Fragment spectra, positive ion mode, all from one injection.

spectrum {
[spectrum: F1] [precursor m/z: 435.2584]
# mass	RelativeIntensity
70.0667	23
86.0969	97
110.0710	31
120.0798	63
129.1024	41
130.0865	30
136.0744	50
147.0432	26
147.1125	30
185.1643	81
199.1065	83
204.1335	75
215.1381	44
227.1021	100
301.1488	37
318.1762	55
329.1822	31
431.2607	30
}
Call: Small ions: 130.0865 C6H12NO2+, 86.0969 C5H12N+. Possible markers: 86.0969 (leucine or isoleucine immonium). RT 3.3 min.

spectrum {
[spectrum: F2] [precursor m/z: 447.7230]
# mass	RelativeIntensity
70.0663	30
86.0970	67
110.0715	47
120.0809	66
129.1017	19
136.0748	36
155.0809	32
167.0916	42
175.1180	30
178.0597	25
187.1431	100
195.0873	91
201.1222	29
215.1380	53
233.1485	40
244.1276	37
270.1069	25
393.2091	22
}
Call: Small ions: 155.0809 C7H11N2O2+, 86.0970 C5H12N+. Possible markers: 86.0970 (leucine or isoleucine immonium). RT 3.3 min.

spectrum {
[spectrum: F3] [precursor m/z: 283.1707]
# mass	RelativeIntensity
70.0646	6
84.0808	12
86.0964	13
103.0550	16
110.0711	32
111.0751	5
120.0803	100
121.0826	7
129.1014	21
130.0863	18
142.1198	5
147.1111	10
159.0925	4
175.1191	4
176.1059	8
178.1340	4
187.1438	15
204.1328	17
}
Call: Small ions: 70.0646 C4H8N+. RT 3.2 min.

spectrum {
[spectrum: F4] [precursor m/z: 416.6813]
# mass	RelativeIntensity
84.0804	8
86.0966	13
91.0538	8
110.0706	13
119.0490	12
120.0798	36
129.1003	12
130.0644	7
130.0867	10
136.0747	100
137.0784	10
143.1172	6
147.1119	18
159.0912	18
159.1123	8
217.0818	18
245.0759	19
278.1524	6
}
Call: Small ions: 159.1123 C7H15N2O2+, 159.0912 C10H11N2+, 130.0644 C9H8N+, 110.0706 C5H8N3+, 91.0538 C7H7+, 86.0966 C5H12N+, 84.0804 C5H10N+. Possible markers: 159.0912 (tryptophan immonium). RT 3.3 min.

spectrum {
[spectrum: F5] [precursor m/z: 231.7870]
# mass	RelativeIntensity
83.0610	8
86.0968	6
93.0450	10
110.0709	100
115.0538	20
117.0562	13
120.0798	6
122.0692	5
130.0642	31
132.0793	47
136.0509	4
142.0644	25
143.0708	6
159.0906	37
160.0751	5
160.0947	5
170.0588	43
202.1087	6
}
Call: No annotation. RT 3.3 min.

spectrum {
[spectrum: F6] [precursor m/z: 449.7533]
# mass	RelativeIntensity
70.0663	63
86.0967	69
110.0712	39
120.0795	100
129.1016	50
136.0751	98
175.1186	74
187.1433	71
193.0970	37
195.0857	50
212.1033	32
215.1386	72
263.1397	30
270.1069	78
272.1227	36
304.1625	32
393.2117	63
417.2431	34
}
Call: Small ions: 86.0967 C5H12N+. Possible markers: 86.0967 (leucine or isoleucine immonium). RT 3.3 min.

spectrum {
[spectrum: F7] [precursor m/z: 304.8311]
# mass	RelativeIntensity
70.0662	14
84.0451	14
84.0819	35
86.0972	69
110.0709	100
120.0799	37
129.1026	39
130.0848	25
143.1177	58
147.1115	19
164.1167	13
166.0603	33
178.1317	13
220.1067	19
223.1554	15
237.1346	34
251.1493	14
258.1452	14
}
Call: No confident match or formula. RT 3.2 min.

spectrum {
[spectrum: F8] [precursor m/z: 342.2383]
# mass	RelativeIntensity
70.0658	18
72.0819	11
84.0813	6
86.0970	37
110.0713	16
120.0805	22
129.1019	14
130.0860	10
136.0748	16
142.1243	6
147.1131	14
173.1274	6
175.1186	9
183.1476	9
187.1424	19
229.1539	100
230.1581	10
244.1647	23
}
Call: Tentatively Leu-Pro-Ile, CCC(C)C(NC(=O)C1CCCN1C(=O)C(N)CC(C)C)C(=O)O or a related isomer (C17H31N3O4, [M+H]+). Estimated probability 0.51. RT 3.2 min.
Ranked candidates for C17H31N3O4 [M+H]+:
- diprotin A, CCC(C)C(N)C(=O)N1CCCC1C(=O)NC(C(=O)O)C(C)CC (8%)
- Leu-Pro-Ile, CCC(C)C(NC(=O)C1CCCN1C(=O)C(N)CC(C)C)C(=O)O (5%)
- none of these (87%)
Annotated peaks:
- m/z 244.1647 C11H22N3O3+ (C6H10O lost)
- m/z 229.1539 C11H21N2O3+
- m/z 183.1476 C10H19N2O+
- m/z 173.1274 C8H17N2O2+
- m/z 136.0748 C8H10NO+
- m/z 130.0860 C6H12NO2+
- m/z 110.0713 C5H8N3+
- m/z 86.0970 C5H12N+
- m/z 84.0813 C5H10N+
- m/z 70.0658 C4H8N+

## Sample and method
Source: Mus musculus
MS platform: impact
Study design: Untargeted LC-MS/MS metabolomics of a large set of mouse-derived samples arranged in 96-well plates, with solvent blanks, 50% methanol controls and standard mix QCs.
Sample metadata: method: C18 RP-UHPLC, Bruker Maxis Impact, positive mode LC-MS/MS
Keywords: GNPS, Metabolomics, mus musculus
MassIVE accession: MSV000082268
